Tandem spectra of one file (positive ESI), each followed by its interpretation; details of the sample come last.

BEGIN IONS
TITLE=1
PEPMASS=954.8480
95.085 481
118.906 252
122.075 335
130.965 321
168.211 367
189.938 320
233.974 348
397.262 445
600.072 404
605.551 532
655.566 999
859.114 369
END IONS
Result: Ion formula C61H112NO6+; adduct and structure open. Elutes at 784 s. Energy setting: 35.

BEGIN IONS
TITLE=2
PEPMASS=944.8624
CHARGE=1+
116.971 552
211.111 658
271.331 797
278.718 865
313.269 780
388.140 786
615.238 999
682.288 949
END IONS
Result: Ion formula probably C60H114NO6+. A better scan would help confirm this. Much of the strong signal is not assigned to this ion. Elutes at 784 s. Energy setting: 35.

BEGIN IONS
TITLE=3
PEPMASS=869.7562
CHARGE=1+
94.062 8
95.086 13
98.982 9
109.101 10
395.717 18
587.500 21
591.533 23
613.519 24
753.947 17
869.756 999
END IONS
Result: Ion formula C54H102NaO6+; adduct and structure open. A better scan would help confirm this. Elutes at 784 s. Energy setting: 35.

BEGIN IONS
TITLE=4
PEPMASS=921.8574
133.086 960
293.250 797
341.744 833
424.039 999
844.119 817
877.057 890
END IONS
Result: Ion formula probably C57H113N2O6+. This ion alone may not settle the call. The spectrum may be mixed. Elutes at 785 s. Energy setting: 35.

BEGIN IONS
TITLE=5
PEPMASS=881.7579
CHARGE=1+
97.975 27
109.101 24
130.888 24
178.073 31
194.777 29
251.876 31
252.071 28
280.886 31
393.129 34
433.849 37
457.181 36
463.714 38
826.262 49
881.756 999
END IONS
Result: Ion formula C55H102NaO6+; adduct and structure open. A better scan would help confirm this. Elutes at 785 s. Energy setting: 35.

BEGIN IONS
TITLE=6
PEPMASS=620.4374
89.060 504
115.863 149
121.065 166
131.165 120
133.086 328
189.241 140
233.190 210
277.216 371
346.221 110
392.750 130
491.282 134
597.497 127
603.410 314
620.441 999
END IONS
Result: Precursor loses NH3 to 603.410. Small ions: 121.065 C8H9O+, 89.060 C4H9O2+. No formula scored well. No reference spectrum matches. Elutes at 785 s. Energy setting: 35.

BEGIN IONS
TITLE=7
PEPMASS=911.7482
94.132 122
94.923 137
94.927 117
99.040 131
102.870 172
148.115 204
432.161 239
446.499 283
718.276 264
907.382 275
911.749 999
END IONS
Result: Ion formula C56H104KO6+; adduct and structure open. This ion alone may not settle the call. Elutes at 785 s. Energy setting: 35.

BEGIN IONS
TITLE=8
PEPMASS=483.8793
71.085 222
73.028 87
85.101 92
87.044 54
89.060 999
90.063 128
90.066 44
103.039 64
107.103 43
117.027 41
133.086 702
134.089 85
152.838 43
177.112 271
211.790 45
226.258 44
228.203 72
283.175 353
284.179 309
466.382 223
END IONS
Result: Small ions: 103.039 C4H7O3+, 89.060 C4H9O2+, 87.044 C4H7O2+, 85.101 C6H13+, 73.028 C3H5O2+, 71.085 C5H11+. No formula scored well. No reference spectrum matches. The spectrum may be mixed. Elutes at 785 s. Energy setting: 35.

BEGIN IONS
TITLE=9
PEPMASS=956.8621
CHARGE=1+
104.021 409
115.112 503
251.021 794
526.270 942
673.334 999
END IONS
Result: Ion formula C61H114NO6+; adduct and structure open. A better scan would help confirm this. Much of the strong signal is not assigned to this ion. Elutes at 786 s. Energy setting: 35.

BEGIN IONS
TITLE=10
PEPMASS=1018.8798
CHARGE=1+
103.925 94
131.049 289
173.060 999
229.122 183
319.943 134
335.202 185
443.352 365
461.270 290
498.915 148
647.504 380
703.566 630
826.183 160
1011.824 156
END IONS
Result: Ion formula probably C66H116NO6+. Elutes at 786 s. Energy setting: 35.
Peak formulas, by exact mass: 131.049 C9H7O+; 173.060 C11H9O2+; 229.122 C15H17O2+; 443.352 C29H47O3+; 461.270 C30H37O4+; 647.504 C43H67O4+; 703.566 C47H75O4+

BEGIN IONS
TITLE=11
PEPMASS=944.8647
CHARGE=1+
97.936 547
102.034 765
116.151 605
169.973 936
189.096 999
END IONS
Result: Ion formula probably C60H114NO6+. Much of the strong signal is not assigned to this ion. Elutes at 787 s. Energy setting: 35.

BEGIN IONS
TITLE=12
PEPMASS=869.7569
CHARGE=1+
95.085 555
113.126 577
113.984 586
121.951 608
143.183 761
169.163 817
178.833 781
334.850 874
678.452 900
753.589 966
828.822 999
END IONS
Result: Ion formula C54H102NaO6+; adduct and structure open. A better scan would help confirm this. Much of the strong signal is not assigned to this ion. Elutes at 787 s. Energy setting: 35.

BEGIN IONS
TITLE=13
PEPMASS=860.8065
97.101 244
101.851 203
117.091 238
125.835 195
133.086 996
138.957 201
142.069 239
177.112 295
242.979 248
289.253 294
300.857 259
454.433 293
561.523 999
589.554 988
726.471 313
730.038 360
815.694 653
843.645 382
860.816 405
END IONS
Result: Ion formula probably C55H106NO5+. Elutes at 788 s. Energy setting: 35.
Peak formulas, by exact mass: 97.101 C7H13+; 117.091 C6H13O2+; 289.253 C20H33O+; 561.523 C37H69O3+; 589.554 C39H73O3+; 860.816 C55H106NO5+ (precursor)

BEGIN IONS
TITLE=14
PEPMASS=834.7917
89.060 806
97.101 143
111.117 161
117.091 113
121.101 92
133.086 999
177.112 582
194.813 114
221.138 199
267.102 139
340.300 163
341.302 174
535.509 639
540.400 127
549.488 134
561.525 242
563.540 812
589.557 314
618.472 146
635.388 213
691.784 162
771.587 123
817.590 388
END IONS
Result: Ion formula probably C53H104NO5+. The spectrum may be mixed. Elutes at 788 s. Energy setting: 35.
Peak formulas, by exact mass: 97.101 C7H13+; 111.117 C8H15+; 117.091 C6H13O2+; 121.101 C9H13+; 340.300 C24H38N+; 535.509 C35H67O3+; 549.488 C35H65O4+; 561.525 C37H69O3+; 563.540 C37H71O3+; 589.557 C39H73O3+

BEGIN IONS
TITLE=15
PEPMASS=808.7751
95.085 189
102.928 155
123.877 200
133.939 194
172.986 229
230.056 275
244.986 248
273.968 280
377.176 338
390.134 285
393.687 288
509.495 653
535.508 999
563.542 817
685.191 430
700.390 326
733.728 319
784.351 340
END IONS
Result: Ion formula C51H102NO5+; adduct and structure open. Elutes at 788 s. Energy setting: 35.

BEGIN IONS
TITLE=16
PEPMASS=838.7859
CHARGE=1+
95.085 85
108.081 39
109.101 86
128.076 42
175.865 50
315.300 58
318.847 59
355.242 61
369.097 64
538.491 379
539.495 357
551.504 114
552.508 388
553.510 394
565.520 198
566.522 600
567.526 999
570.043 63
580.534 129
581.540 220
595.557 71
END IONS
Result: Ion formula C52H104NO6+; adduct and structure open. Elutes at 788 s. Energy setting: 35.

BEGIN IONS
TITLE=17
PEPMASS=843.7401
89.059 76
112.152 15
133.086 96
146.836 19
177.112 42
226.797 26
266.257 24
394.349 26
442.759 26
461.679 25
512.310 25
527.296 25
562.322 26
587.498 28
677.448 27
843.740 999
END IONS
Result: Small ions: 89.059 C4H9O2+. No formula scored well. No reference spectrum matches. The spectrum may be mixed. Elutes at 788 s. Energy setting: 35.

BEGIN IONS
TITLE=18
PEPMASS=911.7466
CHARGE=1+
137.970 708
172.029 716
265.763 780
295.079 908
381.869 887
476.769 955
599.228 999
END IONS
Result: Ion formula C56H104KO6+; adduct and structure open. This ion alone may not settle the call. Much of the strong signal is not assigned to this ion. Elutes at 788 s. Energy setting: 35.

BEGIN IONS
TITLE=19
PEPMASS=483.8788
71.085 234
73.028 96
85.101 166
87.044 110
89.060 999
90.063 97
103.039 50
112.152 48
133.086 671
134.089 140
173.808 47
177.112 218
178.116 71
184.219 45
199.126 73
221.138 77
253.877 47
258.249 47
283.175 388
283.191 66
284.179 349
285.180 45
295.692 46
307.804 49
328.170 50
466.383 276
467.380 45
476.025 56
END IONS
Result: Small ions: 103.039 C4H7O3+, 89.060 C4H9O2+, 87.044 C4H7O2+, 85.101 C6H13+, 73.028 C3H5O2+, 71.085 C5H11+. No formula scored well. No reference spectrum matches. The spectrum may be mixed. Elutes at 789 s. Energy setting: 35.

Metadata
Source: Homo sapiens
Mass spectrometer: Obitrap ID-X Tribrid
Time: 834 days post-mortem
Decomposition stage: Skeletonised
Clinical group: deceased body donor
Method: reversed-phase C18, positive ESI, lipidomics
Material: tibial bone
Title: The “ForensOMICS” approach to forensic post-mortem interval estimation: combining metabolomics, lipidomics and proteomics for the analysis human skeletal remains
